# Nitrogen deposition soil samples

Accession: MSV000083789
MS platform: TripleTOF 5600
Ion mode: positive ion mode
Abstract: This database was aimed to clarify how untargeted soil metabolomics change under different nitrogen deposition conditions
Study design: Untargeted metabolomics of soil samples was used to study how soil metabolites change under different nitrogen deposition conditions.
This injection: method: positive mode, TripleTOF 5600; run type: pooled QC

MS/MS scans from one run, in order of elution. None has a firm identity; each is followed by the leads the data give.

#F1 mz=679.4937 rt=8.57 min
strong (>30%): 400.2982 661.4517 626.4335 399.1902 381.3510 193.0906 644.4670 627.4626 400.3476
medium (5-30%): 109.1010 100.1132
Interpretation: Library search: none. No confident formula. Low-mass fragments fit 109.1010 C8H13+, 100.1132 C6H14N+.

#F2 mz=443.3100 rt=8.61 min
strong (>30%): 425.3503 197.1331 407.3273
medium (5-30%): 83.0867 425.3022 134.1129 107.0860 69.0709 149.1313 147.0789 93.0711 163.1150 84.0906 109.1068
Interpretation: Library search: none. No confident formula. Neutral losses: H2O to 425.3022. Low-mass fragments fit 107.0860 C8H11+, 93.0711 C7H9+, 83.0867 C6H11+, 69.0709 C5H9+.

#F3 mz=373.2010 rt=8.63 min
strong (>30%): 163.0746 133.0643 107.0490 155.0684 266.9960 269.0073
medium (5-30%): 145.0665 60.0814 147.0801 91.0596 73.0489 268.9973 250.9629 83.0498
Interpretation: Ion C22H29O5+, likely [M+H]+ of C22H28O5; structure open. (p = 0.87).
Assigned peaks: 163.0746: C10H11O2+; 147.0801: C10H11O+; 133.0643: C9H9O+; 107.0490: C7H7O+; 83.0498: C5H7O+
Possible structures for C22H28O5 [M+H]+ (probability): CC=Cc1ccc(OC(C)C(OCC)c2ccc(O)c(OC)c2)c(OC)c1 0.09; C=CCc1ccc(OC(C)C(OCC)c2ccc(O)c(OC)c2)c(OC)c1 0.07; none of these 0.84
